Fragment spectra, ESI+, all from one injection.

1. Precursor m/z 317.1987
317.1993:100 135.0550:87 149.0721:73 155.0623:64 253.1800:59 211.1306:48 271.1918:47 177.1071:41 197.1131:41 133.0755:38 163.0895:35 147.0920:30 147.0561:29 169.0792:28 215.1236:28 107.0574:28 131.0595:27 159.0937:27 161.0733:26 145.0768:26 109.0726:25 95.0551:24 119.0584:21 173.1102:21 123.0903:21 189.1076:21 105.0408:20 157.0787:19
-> Losses from the precursor: CH2O2 to 271.1918. Small ions: 147.0920 C9H11N2+, 133.0755 C8H9N2+, 131.0595 C8H7N2+. RT = 4.8 min

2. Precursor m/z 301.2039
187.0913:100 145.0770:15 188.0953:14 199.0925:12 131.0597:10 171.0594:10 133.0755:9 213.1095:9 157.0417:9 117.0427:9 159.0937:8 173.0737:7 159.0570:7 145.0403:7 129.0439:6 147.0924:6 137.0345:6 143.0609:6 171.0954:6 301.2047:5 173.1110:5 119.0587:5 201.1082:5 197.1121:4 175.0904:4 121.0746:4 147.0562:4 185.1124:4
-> No annotation. RT = 5.0 min

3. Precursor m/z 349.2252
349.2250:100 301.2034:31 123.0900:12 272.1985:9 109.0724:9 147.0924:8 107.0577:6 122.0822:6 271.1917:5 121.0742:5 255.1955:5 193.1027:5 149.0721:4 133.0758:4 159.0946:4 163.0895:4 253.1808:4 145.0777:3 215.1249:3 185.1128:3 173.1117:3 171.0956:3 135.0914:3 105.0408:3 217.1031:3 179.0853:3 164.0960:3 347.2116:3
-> Small ions: 135.0914 C8H11N2+, 133.0758 C8H9N2+. RT = 5.0 min

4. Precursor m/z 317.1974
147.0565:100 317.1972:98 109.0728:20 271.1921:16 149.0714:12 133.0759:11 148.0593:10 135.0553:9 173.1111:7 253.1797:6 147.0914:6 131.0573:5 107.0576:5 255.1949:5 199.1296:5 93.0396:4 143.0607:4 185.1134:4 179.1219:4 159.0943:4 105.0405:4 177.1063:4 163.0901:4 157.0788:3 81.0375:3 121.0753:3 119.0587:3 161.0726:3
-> Losses from the precursor: CH2O2 to 271.1921. Small ions: 147.0914 C9H11N2+, 133.0759 C8H9N2+. RT = 5.2 min

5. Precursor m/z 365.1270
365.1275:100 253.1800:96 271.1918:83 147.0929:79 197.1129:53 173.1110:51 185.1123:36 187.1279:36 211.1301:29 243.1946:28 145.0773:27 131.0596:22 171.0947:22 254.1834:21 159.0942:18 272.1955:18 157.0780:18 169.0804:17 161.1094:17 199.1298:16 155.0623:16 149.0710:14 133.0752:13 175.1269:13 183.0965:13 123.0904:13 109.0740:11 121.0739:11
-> Small ions: 133.0752 C8H9N2+, 131.0596 C8H7N2+. RT = 5.2 min

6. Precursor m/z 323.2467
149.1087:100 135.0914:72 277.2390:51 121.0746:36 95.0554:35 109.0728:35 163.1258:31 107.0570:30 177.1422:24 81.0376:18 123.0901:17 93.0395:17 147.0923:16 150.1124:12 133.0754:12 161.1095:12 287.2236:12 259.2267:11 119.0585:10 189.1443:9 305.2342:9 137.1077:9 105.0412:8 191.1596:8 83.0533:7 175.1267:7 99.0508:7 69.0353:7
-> Losses from the precursor: 2 H2O to 287.2236. Small ions: 137.1077 C8H13N2+, 135.0914 C8H11N2+, 133.0754 C8H9N2+. RT = 4.8 min

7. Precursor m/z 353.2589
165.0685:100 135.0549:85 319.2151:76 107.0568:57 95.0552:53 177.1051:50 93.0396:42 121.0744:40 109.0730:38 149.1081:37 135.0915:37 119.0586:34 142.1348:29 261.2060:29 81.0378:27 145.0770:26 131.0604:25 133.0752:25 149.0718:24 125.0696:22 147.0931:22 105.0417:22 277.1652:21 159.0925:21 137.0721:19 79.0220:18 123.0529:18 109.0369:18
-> Small ions: 135.0915 C8H11N2+, 133.0752 C8H9N2+, 131.0604 C8H7N2+. RT = 4.8 min

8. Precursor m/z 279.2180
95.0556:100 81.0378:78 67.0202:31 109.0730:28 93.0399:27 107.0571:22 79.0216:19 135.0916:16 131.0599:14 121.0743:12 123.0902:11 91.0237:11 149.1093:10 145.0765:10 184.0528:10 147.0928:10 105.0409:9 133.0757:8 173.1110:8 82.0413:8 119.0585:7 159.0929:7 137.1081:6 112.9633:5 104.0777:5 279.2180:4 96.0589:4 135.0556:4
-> Small ions: 137.1081 C8H13N2+, 135.0916 C8H11N2+, 133.0757 C8H9N2+. RT = 4.9 min

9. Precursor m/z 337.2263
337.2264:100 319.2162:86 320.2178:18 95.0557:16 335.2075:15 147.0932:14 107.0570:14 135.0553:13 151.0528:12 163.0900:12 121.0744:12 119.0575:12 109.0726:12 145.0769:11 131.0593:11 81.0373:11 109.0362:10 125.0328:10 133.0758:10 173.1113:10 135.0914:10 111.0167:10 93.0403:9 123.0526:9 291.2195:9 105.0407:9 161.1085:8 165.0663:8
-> Losses from the precursor: H2O to 319.2162, CH2O2 to 291.2195. Small ions: 135.0914 C8H11N2+, 133.0758 C8H9N2+. RT = 4.8 min

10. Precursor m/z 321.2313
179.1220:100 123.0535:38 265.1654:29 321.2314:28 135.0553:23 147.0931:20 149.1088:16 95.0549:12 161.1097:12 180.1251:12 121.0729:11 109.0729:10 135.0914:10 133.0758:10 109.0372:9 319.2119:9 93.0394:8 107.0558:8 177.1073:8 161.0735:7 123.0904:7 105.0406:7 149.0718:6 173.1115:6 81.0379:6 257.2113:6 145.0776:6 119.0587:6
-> Small ions: 135.0914 C8H11N2+, 133.0758 C8H9N2+. RT = 5.1 min

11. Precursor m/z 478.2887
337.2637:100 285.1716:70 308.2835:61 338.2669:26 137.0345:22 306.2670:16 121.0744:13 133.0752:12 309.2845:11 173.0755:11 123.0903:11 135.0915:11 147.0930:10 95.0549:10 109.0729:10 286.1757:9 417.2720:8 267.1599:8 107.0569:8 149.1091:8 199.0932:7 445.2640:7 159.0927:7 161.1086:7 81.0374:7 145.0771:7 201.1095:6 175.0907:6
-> Small ions: 135.0915 C8H11N2+, 133.0752 C8H9N2+. RT = 4.9 min

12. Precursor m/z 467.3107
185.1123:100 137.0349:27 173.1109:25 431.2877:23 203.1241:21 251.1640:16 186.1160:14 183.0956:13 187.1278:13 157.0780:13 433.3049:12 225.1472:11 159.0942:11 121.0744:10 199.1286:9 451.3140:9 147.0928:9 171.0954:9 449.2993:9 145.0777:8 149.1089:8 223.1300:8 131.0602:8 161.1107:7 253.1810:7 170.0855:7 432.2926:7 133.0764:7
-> Losses from the precursor: 2 H2O to 431.2877. Small ions: 133.0764 C8H9N2+, 131.0602 C8H7N2+. RT = 5.0 min

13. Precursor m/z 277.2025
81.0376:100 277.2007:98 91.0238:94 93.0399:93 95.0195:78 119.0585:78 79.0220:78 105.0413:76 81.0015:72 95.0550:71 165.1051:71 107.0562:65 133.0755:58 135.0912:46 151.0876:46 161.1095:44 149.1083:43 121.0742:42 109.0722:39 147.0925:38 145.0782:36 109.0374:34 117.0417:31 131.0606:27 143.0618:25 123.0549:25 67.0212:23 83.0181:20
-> Small ions: 135.0912 C8H11N2+, 133.0755 C8H9N2+, 131.0606 C8H7N2+. RT = 5.2 min

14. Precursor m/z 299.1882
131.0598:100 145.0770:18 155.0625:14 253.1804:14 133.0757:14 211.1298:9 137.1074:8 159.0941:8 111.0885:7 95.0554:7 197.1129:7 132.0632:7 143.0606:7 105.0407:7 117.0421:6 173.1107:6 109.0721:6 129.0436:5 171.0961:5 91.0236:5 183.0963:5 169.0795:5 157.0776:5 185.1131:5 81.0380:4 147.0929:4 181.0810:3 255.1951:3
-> Small ions: 143.0606 C9H7N2+, 137.1074 C8H13N2+, 133.0757 C8H9N2+. RT = 4.8 min

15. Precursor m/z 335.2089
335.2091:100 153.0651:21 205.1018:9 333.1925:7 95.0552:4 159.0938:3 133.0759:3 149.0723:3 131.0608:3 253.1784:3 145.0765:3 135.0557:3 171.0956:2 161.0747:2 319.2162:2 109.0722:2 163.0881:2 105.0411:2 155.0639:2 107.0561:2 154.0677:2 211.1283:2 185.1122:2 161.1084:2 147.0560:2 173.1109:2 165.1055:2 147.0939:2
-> Small ions: 133.0759 C8H9N2+, 131.0608 C8H7N2+. Tentative formulas, best first: C17H27N4O3+ (score 0.14, explains 61%). RT = 4.9 min

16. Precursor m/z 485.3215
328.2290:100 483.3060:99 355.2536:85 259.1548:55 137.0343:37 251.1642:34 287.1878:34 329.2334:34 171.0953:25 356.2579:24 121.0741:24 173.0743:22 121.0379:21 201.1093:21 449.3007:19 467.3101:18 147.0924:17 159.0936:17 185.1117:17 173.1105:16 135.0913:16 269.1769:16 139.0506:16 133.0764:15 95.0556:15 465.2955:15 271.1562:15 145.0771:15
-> Losses from the precursor: H2O to 467.3101, 2 H2O to 449.3007. Small ions: 135.0913 C8H11N2+, 133.0764 C8H9N2+. RT = 4.8 min

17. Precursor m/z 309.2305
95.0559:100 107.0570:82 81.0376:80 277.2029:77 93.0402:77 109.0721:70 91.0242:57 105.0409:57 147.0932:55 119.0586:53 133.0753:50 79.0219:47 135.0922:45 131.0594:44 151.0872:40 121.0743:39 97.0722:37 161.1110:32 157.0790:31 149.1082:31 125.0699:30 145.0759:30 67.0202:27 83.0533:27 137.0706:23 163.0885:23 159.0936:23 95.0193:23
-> Losses from the precursor: CH4O to 277.2029. Small ions: 133.0753 C8H9N2+. RT = 5.1 min

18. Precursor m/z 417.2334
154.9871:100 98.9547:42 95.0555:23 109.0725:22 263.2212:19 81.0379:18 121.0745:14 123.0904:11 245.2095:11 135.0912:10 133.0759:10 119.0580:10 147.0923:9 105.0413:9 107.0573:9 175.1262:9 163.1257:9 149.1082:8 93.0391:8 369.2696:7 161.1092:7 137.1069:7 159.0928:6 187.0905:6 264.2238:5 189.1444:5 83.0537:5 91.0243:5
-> Small ions: 137.1069 C8H13N2+, 135.0912 C8H11N2+, 133.0759 C8H9N2+. RT = 5.0 min

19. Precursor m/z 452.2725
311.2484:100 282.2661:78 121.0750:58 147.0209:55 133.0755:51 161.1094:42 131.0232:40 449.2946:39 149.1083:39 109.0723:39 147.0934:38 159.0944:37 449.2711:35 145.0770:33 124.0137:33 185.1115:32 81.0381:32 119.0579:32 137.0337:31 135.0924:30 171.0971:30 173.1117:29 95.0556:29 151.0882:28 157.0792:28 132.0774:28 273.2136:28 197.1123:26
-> Small ions: 137.0337 C6H5N2O2+, 133.0755 C8H9N2+. RT = 4.7 min

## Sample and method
Species: Atheniella adonia
Instrument: impact HD
Material: mushroom fruiting body tissue
Extract: methanol
Setting: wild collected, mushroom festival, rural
Dataset: Mount Pisgah Mushrooms 2019 Samples
Tags: Mushrooms, Mount Pisgah
